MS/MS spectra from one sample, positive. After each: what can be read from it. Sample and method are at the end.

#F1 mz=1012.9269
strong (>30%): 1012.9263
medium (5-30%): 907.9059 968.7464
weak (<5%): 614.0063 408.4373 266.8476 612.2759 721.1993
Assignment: Tentative composition C65H122NO6+. tR 12.5 min. CE 21.

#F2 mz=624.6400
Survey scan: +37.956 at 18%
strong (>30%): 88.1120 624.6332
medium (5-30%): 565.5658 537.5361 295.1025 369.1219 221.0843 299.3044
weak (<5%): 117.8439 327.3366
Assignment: Precursor loses C3H9N to 565.5658. Candidate ion formulas, none certain: C39H82N3O2+ 0.14. tR 12.5 min. CE 21.

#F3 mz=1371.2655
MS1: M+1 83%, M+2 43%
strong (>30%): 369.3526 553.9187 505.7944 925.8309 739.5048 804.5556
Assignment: Tentative composition C94H164NO4+. This ion alone may not settle the call. Some main peaks are unassigned, so the spectrum may be mixed. tR 12.5 min. CE 21.

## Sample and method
Organism or sample type: Homo sapiens; human cytomegalovirus
Instrument: Thermo Orbitrap Exploris 240
This injection: method: positive mode, reversed phase C18; treatment: HCMV infection with phosphonoacetic acid; strain: primary human foreskin fibroblasts (HFF); time: 72 hours post infection; dose: 100 ug/mL; material: cultured primary fibroblast cells
Study: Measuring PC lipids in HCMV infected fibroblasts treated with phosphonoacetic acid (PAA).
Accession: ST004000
